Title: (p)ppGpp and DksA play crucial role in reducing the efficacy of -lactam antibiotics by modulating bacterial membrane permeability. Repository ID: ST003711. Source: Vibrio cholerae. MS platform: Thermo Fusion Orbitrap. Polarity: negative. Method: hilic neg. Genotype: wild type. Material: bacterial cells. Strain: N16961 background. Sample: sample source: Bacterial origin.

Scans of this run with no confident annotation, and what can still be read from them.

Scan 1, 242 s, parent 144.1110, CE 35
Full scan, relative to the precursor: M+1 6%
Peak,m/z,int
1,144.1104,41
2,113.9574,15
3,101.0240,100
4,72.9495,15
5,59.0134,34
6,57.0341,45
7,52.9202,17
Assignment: Tentative composition C8H15O2-. The selected precursor is its M+1 isotope peak.

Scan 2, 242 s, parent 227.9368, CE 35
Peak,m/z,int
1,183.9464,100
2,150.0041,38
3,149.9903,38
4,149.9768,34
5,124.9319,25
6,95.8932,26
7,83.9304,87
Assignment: Reads as inorganic or metal-containing ion. The spectrum may be mixed.

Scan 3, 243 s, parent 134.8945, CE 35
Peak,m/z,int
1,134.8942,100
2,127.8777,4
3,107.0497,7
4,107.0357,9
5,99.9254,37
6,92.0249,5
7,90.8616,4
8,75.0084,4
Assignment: No confident match or formula.

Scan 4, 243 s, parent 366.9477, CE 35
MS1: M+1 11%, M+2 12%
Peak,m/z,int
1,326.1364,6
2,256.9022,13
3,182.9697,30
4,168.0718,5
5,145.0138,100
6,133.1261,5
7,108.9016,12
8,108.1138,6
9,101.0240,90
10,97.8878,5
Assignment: Candidate ion formulas, none certain: C6H9O14P2- 0.85. If right, neutral C6H10O14P2, [M-H]-. If C6H9O14P2-: assigned ions: 182.9697 C3H4O7P-, 145.0138 C5H5O5-, 101.0240 C4H5O3-.

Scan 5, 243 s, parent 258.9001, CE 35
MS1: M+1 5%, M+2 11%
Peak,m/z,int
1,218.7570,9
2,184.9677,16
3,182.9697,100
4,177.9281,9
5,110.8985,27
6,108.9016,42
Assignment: Reads as inorganic or metal-containing ion.

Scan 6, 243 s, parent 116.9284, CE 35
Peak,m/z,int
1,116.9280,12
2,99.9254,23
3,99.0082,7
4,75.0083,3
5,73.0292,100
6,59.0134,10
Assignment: Unknown. The spectrum may be mixed.

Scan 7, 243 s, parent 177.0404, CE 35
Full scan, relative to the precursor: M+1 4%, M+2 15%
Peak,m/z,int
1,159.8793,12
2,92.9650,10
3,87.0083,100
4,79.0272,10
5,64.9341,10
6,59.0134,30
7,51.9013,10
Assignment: Tentatively 2-keto-3-deoxy-d-gluconic acid, O=C(O)C(=O)CC(O)C(O)CO or a related isomer (C6H10O6, [M-H]-).
Structure candidates for C6H10O6 [M-H]-, most likely first: 2-keto-3-deoxy-d-gluconic acid, O=C(O)C(=O)CC(O)C(O)CO 0.47; Glucosone, O=CC(=O)C(O)C(O)C(O)CO 0.16; 2,4-dihydroxy-5-(hydroxymethyl)oxolane-2-carboxylic acid, O=C(O)C1(O)CC(O)C(CO)O1 0.06; something else 0.31
Peak formulas, by exact mass: m/z 59.0134 C2H3O2-; m/z 87.0083 C3H3O3-

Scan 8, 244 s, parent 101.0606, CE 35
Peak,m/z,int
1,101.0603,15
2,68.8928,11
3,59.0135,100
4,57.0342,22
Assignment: Tentative composition C5H9O2-. The spectrum may be mixed.
Peak formulas, by exact mass: m/z 57.0342 C3H5O-; m/z 59.0135 C2H3O2-; m/z 101.0603 precursor

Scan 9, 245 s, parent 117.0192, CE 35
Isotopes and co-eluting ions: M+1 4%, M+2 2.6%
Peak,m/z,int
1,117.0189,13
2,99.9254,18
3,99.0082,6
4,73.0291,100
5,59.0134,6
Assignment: Likely Succinic acid, O=C(O)CCC(=O)O (C4H6O4, [M-H]-).
Structure candidates for C4H6O4 [M-H]-, most likely first: Succinic acid, O=C(O)CCC(=O)O 0.75; something else 0.25
Peak formulas, by exact mass: m/z 59.0134 C2H3O2- acetate or sugar cross-ring ion; m/z 73.0291 C3H5O2-; m/z 99.0082 C4H3O3-; m/z 117.0189 precursor

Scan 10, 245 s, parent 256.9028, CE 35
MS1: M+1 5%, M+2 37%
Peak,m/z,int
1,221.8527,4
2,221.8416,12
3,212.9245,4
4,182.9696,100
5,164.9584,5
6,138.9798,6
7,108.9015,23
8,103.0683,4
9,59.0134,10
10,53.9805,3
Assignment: Reads as inorganic or metal-containing ion.

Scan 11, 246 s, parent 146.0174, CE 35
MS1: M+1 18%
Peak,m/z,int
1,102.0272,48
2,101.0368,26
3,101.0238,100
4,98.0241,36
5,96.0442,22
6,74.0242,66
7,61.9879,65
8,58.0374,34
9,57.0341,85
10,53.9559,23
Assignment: The ion is C5H5O5-. The selected precursor is its M+1 isotope peak.

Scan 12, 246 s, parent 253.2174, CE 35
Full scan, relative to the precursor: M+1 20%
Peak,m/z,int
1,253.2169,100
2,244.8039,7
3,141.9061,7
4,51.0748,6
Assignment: Tentative composition C16H29O2-. This scan alone may not settle the call.

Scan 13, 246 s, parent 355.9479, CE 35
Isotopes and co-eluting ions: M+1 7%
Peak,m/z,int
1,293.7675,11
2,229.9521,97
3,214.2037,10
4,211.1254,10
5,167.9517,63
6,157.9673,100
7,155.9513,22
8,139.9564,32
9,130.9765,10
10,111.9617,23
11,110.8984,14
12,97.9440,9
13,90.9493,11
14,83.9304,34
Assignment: Reads as inorganic or metal-containing ion.

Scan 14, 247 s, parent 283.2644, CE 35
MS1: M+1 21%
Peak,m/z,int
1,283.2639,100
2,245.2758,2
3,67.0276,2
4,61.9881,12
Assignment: Tentative composition C18H35O2-.

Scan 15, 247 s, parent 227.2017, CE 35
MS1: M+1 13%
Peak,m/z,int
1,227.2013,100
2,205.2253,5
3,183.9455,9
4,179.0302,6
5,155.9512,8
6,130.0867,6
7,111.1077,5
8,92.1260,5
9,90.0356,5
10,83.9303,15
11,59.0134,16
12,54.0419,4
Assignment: The ion is C14H27O2-.
